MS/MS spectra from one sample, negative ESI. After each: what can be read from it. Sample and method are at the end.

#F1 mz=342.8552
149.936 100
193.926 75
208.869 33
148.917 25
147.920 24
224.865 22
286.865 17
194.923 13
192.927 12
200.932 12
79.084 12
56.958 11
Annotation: Likely inorganic or metal-containing ion. Observed at 2402 s. CE 21.5.

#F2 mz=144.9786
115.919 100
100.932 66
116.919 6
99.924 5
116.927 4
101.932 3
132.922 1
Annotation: Likely inorganic or metal-containing ion. The spectrum may be mixed. Observed at 2401 s. CE 21.5.

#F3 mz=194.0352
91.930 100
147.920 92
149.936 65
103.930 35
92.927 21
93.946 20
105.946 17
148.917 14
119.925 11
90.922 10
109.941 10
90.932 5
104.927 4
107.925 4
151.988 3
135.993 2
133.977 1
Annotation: Likely inorganic or metal-containing ion. The spectrum may be mixed. Observed at 2410 s. CE 21.5.

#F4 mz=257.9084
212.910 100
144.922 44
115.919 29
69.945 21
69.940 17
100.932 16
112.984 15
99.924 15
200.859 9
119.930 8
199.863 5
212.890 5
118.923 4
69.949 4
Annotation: Likely inorganic or metal-containing ion. Observed at 2417 s. CE 21.5.

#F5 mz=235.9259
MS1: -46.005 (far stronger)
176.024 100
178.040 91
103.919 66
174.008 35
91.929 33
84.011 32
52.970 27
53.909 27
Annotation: Likely inorganic or metal-containing ion. A better scan would help confirm this. Observed at 2409 s. CE 21.5.

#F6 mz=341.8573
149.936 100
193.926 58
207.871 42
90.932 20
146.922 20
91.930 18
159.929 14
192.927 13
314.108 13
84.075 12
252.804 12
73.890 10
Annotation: Likely inorganic or metal-containing ion. Observed at 2414 s. CE 21.5.

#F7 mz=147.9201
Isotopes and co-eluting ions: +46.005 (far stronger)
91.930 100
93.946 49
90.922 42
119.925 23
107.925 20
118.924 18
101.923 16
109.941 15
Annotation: Likely inorganic or metal-containing ion. Observed at 2405 s. CE 21.5.

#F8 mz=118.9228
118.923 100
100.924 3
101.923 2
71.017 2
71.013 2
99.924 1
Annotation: Likely inorganic or metal-containing ion. A better scan would help confirm this. Observed at 2412 s. CE 21.5.

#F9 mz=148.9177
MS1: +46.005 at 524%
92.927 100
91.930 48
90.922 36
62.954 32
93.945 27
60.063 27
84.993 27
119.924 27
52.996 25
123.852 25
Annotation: Likely inorganic or metal-containing ion. Observed at 2402 s. CE 21.5.

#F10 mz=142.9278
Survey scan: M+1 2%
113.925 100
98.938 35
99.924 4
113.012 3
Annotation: Likely inorganic or metal-containing ion. Observed at 2405 s. CE 21.5.

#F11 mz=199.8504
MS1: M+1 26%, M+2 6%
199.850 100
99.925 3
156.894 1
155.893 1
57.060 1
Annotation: Likely inorganic or metal-containing ion. Observed at 2415 s. CE 21.5.

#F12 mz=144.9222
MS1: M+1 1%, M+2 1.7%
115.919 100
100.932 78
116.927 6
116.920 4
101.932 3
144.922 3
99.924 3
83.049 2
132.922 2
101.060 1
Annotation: Likely inorganic or metal-containing ion. Observed at 2406 s. CE 21.5.

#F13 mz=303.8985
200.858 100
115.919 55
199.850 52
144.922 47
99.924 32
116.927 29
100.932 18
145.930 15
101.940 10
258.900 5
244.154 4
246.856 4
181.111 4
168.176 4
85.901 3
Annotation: Likely inorganic or metal-containing ion. Observed at 2413 s. CE 21.5.

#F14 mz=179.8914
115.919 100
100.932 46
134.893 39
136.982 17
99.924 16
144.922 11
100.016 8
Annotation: Likely inorganic or metal-containing ion. Observed at 2406 s. CE 21.5.

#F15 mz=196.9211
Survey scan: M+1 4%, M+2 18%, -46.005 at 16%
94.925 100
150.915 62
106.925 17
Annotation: Likely inorganic or metal-containing ion. A better scan would help confirm this. Observed at 2410 s. CE 21.5.

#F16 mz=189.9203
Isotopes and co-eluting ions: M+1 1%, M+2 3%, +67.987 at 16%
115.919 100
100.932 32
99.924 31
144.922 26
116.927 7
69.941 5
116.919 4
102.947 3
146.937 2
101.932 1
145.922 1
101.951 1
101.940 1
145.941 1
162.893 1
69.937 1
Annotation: Likely inorganic or metal-containing ion. Observed at 2404 s. CE 21.5.

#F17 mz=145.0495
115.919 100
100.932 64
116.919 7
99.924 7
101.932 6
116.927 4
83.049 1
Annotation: Likely inorganic or metal-containing ion. The spectrum may be mixed. Observed at 2403 s. CE 21.5.

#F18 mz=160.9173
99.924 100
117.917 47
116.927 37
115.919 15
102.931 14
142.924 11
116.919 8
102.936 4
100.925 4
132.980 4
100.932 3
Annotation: Likely inorganic or metal-containing ion. The spectrum may be mixed. Observed at 2404 s. CE 21.5.

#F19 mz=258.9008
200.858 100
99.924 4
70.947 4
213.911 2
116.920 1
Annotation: Likely inorganic or metal-containing ion. A better scan would help confirm this. Observed at 2414 s. CE 21.5.

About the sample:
Organism: Solanum lycopersicum
Acquired on: Thermo Q Exactive Plus Orbitrap
Material: roots
Strain: Moneymaker
Treatment: control (no waterlogging)
Method: C30 reversed phase, negative mode
Extract: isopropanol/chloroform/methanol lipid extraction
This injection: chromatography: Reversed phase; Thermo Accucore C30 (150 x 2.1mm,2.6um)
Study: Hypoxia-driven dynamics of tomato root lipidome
